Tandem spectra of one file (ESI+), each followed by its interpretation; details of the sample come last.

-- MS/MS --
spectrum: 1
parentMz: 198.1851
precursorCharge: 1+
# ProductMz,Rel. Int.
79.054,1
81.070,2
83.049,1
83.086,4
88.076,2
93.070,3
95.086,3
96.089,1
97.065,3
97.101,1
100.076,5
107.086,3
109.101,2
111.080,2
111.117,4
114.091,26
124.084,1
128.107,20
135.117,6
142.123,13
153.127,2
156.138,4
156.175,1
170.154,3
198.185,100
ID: Neutral losses: C2H4 to 170.154, C3H6 to 156.138, C4H8 to 142.123. Fragment formulas: 142.123 C8H16NO+, 135.117 C10H15+, 128.107 C7H14NO+, 114.091 C6H12NO+, 111.117 C8H15+, 100.076 C5H10NO+. Tentatively the lipid FA 10:1 amide of dimethylamine (C12H23NO, [M+H]+). It comes off at 9.7 min.

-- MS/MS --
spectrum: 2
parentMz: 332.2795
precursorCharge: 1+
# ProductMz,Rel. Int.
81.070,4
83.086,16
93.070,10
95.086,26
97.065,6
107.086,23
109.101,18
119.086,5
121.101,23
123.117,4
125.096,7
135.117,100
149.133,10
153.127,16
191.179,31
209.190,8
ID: Likely formula C18H34O4 ([M+NH4]+, ion C18H38NO4+). It comes off at 9.8 min.
Chance of each structure for C18H34O4 [M+NH4]+: CC(C)CC(C)(C#CC(C)(CC(C)C)OCCO)OCCO: 0.29; something else: 0.71

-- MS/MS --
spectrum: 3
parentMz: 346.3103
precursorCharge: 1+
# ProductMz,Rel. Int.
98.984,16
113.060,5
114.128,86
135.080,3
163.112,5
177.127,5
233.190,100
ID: Tentative formulas, best first: C23H40NO+ 0.80. Top candidate: [M+H]+ of C23H39NO. Under C23H40NO+: assigned ions: 233.190 C16H25O+, 177.127 C12H17O+, 163.112 C11H15O+, 114.128 C7H16N+. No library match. It comes off at 9.5 min.

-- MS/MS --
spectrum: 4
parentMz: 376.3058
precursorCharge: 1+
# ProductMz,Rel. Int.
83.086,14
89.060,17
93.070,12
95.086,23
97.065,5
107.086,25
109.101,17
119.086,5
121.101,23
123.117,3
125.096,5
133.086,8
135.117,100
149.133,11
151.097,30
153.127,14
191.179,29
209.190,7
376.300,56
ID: Small ions: 151.097 C6H15O4+, 135.117 C10H15+, 121.101 C9H13+, 107.086 C8H11+, 95.086 C7H11+. Tentative formulas, best first: C20H42NO5+ 0.81. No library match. It comes off at 9.9 min.

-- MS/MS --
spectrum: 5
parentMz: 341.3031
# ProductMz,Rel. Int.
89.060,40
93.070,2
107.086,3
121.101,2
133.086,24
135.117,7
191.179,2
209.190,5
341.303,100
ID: Small ions: 135.117 C10H15+, 133.086 C6H13O3+, 107.086 C8H11+, 89.060 C4H9O2+. No confident formula. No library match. It comes off at 9.8 min.

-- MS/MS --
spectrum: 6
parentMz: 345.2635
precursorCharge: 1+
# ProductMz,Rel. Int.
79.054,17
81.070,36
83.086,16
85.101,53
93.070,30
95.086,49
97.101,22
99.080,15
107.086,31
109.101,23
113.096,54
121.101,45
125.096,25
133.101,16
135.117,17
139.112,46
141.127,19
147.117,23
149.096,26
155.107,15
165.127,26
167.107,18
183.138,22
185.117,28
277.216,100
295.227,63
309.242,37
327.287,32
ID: Neutral losses: 2 H2O to 309.242. Fragment formulas: 295.227 C18H31O3+, 277.216 C18H29O2+, 113.096 C7H13O+. Tentatively the lipid FA 18:1;O3 methyl ester (C19H36O5, [M+H]+). It comes off at 9.7 min.

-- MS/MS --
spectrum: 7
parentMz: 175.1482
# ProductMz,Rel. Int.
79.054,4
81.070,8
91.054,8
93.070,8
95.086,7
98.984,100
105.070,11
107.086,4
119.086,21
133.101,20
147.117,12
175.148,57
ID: Neutral losses: C2H4 to 147.117, C3H6 to 133.101, C4H8 to 119.086. Fragment formulas: 147.117 C11H15+, 133.101 C10H13+, 119.086 C9H11+, 105.070 C8H9+. The ion is C13H19+. May be an in-source fragment. It comes off at 9.4 min.

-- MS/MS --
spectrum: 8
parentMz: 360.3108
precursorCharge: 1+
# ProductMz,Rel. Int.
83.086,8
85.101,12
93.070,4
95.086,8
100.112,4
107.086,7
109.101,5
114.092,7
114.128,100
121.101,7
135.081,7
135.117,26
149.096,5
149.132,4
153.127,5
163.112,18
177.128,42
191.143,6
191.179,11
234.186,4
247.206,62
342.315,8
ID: Ion formula probably C20H42NO4+. This scan alone may not settle the call. It comes off at 9.7 min.

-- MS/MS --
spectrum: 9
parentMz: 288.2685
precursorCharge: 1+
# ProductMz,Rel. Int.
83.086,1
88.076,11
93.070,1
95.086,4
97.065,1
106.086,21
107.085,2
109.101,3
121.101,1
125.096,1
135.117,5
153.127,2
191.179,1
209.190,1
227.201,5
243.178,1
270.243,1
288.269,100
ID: Ion formula probably C20H34N+. Another ion of the same compound would help confirm this. It comes off at 9.7 min.

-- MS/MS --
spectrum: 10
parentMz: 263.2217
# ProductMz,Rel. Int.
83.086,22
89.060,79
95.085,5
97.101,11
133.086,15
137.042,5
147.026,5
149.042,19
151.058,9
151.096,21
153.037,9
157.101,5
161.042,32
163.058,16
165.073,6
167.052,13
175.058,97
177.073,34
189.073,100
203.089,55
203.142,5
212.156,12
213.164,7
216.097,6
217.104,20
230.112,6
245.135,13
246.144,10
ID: Likely formula C14H30O4 ([M+H]+, ion C14H31O4+). It comes off at 9.7 min.

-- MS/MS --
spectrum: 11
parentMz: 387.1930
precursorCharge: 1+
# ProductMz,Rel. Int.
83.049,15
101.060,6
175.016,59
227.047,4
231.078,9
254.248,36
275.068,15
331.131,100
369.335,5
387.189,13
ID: Neutral losses: C4H8 to 331.131. Fragments: 101.060 C5H9O2+, 83.049 C5H7O+. Likely formula C21H26N2O5 ([M+H]+, ion C21H27N2O5+). It comes off at 9.7 min.

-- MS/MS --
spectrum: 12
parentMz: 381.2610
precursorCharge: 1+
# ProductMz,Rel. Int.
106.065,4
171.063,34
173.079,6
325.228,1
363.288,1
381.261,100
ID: Likely formula C20H38O5 ([M+Na]+, ion C20H38NaO5+). Another ion of the same compound would help confirm this. It comes off at 9.8 min.

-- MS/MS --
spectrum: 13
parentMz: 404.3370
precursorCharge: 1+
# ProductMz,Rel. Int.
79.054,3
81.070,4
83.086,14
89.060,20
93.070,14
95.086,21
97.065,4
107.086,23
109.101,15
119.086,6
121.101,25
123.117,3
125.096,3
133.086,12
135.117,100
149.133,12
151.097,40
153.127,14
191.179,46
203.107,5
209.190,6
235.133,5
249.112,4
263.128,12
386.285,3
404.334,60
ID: Small ions: 151.097 C6H15O4+, 135.117 C10H15+, 121.101 C9H13+, 107.086 C8H11+, 95.086 C7H11+. Tentative formulas, best first: C22H46NO5+ 0.82. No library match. It comes off at 9.8 min.

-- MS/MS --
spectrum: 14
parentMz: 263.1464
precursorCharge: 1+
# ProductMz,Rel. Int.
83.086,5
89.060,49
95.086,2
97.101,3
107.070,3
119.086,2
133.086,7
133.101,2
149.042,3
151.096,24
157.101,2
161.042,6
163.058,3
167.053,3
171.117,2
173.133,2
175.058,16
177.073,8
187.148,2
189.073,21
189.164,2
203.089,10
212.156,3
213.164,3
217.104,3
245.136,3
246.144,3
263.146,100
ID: Ion formula probably C16H23OS+. This scan alone may not settle the call. It comes off at 9.6 min.

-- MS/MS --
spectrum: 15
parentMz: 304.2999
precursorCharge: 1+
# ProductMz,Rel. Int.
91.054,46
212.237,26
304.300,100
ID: Main product ions: 212.237 C14H30N+, 91.054 C7H7+. [M]+ of C21H38N: Benzododecinium, CCCCCCCCCCCC[N+](C)(C)Cc1ccccc1, or an isomer much like it. Class: Benzene and substituted derivatives. It comes off at 9.8 min.
Chance of each structure for C21H38N [M]+: Benzododecinium, CCCCCCCCCCCC[N+](C)(C)Cc1ccccc1: 0.97; something else: 0.03

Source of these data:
Source given for the study: environmental samples
Acquired on: Q Exactive
Study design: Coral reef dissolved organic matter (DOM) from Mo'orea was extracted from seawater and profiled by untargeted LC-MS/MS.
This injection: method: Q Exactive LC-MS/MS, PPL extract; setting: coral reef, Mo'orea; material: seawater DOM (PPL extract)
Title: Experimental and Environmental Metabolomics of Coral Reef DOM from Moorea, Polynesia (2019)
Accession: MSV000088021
